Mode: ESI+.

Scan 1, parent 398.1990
398.200 100 C20H32NO5S+ (precursor)
380.189 46 C20H30NO4S+ (loss of H2O)
292.136 19 C16H22NO2S+ (loss of C4H10O3)
381.194 14
167.143 10 C11H19O+
352.196 6
276.195 5 C17H26NO2+ (loss of C3H6O3S)
84.081 4 C5H10N+
Result: Ion C20H32NO5S+, likely [M+H]+ of C20H31NO5S; structure open. This scan alone may not settle the call. Observed at 539 s.

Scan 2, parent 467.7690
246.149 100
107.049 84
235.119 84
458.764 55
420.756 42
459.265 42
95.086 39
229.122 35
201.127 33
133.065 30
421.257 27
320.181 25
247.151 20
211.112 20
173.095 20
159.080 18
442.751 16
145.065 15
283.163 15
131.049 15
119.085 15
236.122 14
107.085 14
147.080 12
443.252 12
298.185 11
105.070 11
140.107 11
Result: By mass alone: 140.107 C8H14NO+, 119.085 C9H11+, 107.085 C8H11+, 107.049 C7H7O+, 105.070 C8H9+, 95.086 C7H11+. No formula scored well. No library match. Observed at 530 s.

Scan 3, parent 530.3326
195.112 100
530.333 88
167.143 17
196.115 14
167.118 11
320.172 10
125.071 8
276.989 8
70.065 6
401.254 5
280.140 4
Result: By mass alone: 167.143 C11H19O+, 167.118 C9H15N2O+, 125.071 C6H9N2O+, 70.065 C4H8N+. No formula scored well. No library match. Observed at 535 s.

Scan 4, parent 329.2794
329.280 100 C18H37N2O3+ (precursor)
84.081 71 C5H10N+
129.102 25 C6H13N2O+
130.086 21 C6H12NO2+ (loss of C12H25NO)
147.113 14 C6H15N2O2+ (loss of C12H22O)
95.085 3 C7H11+
311.269 3 C18H35N2O2+ (loss of H2O)
266.247 3 C17H32NO+ (loss of CH5NO2)
109.102 3 C8H13+
85.084 2
Result: [M+H]+ of C18H36N2O3; a weak lead is Lauroyl Lysine, CCCCCCCCCCCC(=O)NCCCCC(N)C(=O)O or something close to it. Class: Carboxylic acids and derivatives. Observed at 524 s.
Structure candidates for C18H36N2O3 [M+H]+, most likely first: Lauroyl Lysine, CCCCCCCCCCCC(=O)NCCCCC(N)C(=O)O: 64% | Lys-C12:0, CCCCCCCCCCCC(=O)NC(CCCCN)C(=O)O: 10% | something else: 26%

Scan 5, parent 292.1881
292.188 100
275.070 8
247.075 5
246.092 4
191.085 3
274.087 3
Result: Ion formula C15H27NNaO3+; adduct and structure open. Another ion of the same compound would help confirm this. Observed at 548 s.

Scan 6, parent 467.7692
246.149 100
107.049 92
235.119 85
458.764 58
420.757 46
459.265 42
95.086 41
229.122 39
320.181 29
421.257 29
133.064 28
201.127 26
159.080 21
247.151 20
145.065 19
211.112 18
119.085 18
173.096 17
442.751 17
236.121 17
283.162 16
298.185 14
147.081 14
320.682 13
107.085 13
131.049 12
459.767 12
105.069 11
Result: By mass alone: 133.064 C9H9O+, 119.085 C9H11+, 107.085 C8H11+, 107.049 C7H7O+, 105.069 C8H9+, 95.086 C7H11+. No formula scored well. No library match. Observed at 528 s.

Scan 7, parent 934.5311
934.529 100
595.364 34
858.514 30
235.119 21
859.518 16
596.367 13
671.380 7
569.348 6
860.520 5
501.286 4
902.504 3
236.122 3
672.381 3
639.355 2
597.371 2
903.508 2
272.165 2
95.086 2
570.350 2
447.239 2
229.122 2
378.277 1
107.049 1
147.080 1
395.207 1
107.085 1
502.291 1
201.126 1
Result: Precursor loses CH4O to 902.504. By mass alone: 95.086 C7H11+. No formula scored well. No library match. Observed at 527 s.

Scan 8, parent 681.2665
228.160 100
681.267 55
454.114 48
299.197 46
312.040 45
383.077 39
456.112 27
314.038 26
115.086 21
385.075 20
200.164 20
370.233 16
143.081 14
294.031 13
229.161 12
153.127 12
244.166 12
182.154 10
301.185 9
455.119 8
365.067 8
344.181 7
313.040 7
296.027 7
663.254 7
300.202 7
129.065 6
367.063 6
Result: By mass alone: 143.081 C6H11N2O2+, 129.065 C5H9N2O2+, 115.086 C5H11N2O+. No formula scored well. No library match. Observed at 545 s.

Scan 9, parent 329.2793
84.081 100 C5H10N+
329.279 97 C18H37N2O3+ (precursor)
130.086 30 C6H12NO2+ (loss of C12H25NO)
129.102 29 C6H13N2O+
147.112 14 C6H15N2O2+ (loss of C12H22O)
85.084 6
311.268 4 C18H35N2O2+ (loss of H2O)
95.086 4
179.145 3
Result: [M+H]+ of C18H36N2O3; a weak lead is Lauroyl Lysine, CCCCCCCCCCCC(=O)NCCCCC(N)C(=O)O or something close to it. Class: Carboxylic acids and derivatives. Observed at 527 s.
Structure candidates for C18H36N2O3 [M+H]+, most likely first: Lauroyl Lysine, CCCCCCCCCCCC(=O)NCCCCC(N)C(=O)O: 63% | Lys-C12:0, CCCCCCCCCCCC(=O)NC(CCCCN)C(=O)O: 10% | something else: 27%

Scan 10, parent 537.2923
537.292 100 C26H41N4O8+ (precursor)
219.174 34 C15H23O+
121.065 26 C8H9O+
519.281 24 C26H39N4O7+ (loss of H2O)
207.052 24 C8H7N4O3+
156.077 15 C6H10N3O2+
341.109 13 C13H17N4O7+ (loss of C13H24O)
299.098 12 C11H15N4O6+
110.071 11 C5H8N3+
381.139 10 C16H21N4O7+ (loss of C10H20O)
247.082 9 C11H11N4O3+
535.311 8
385.222 7
520.285 6
165.041 6 C6H5N4O2+
220.177 5
273.097 4 C12H17O7+
167.056 4 C6H7N4O2+
208.054 4
86.096 3 C5H12N+
167.143 3 C11H19O+
122.067 3
369.143 3
217.071 3 C9H13O6+
235.083 3 C10H11N4O3+
367.215 2
70.065 2 C4H8N+
203.102 2 C8H15N2O4+
Result: Ion C26H41N4O8+, likely [M+H]+ of C26H40N4O8; structure open. Observed at 537 s.

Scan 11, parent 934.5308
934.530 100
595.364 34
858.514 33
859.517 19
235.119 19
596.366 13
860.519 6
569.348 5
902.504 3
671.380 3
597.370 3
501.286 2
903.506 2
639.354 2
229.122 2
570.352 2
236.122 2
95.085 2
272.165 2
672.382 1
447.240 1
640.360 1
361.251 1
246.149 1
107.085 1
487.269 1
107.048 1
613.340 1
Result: Precursor loses CH4O to 902.504. By mass alone: 95.085 C7H11+. No formula scored well. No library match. Observed at 530 s.

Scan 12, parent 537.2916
537.291 100 C26H41N4O8+ (precursor)
219.174 46 C15H23O+
207.051 34 C8H7N4O3+
121.064 33 C8H9O+
519.280 28 C26H39N4O7+ (loss of H2O)
341.109 16 C13H17N4O7+ (loss of C13H24O)
299.099 15 C11H15N4O6+
247.082 13 C11H11N4O3+
381.141 11 C16H21N4O7+ (loss of C10H20O)
385.223 9 C21H29N4O3+ (loss of C5H12O5)
165.040 9 C6H5N4O2+
520.285 8
156.076 7 C6H10N3O2+
220.178 7
273.098 6 C13H13N4O3+
110.071 6 C5H8N3+
167.056 6 C6H7N4O2+
535.311 3
217.071 3
208.054 3
167.143 3 C11H19O+
235.082 3
386.227 3
122.068 3
201.164 3 C15H21+
368.199 3
367.212 3 C20H31O6+ (loss of C6H10N4O2)
300.102 2
Result: Ion C26H41N4O8+, likely [M+H]+ of C26H40N4O8; structure open. Observed at 539 s.

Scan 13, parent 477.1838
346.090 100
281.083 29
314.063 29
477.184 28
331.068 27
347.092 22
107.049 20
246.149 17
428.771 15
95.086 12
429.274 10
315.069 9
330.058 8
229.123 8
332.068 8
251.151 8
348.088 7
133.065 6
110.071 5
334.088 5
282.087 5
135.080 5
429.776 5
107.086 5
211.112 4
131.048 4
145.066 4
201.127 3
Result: By mass alone: 110.071 C5H8N3+, 107.049 C7H7O+, 95.086 C7H11+. No formula scored well. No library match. Observed at 523 s.

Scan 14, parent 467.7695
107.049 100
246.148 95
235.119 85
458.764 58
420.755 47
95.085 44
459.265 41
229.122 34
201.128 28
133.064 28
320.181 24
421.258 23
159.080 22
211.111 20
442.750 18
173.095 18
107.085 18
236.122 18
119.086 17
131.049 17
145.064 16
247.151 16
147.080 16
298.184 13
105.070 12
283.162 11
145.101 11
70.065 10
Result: By mass alone: 147.080 C10H11O+, 145.101 C11H13+, 119.086 C9H11+, 107.085 C8H11+, 107.049 C7H7O+, 105.070 C8H9+, 95.085 C7H11+, 70.065 C4H8N+. No formula scored well. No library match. Observed at 531 s.

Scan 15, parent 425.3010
425.301 100 C23H41N2O5+ (precursor)
111.044 56 C6H7O2+
251.200 25 C16H27O2+ (loss of C7H14N2O3)
84.080 13 C5H10N+
153.090 11 C9H13O2+
83.050 8 C5H7O+
279.197 8
407.290 7 C23H39N2O4+ (loss of H2O)
130.086 5 C6H12NO2+
167.143 4 C11H19O+
107.085 4 C8H11+
233.189 4 C16H25O+ (loss of C7H16N2O4)
95.085 4 C7H11+
129.103 3 C6H13N2O+
163.148 3 C12H19+
70.065 3 C4H8N+
112.048 3
121.065 3 C8H9O+
181.085 3 C10H13O3+
135.080 3 C9H11O+
107.048 2 C7H7O+
Result: Best ion formula, uncertain: C23H41N2O5+. Observed at 537 s.

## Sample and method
Source: Burkholderia
Acquired on: impact
Strain: Burkholderia multivorans CF-1
Extract: solid-phase extraction
Time: 48 h
Medium: LB
Dataset: Burkholderia trimethoprim LB
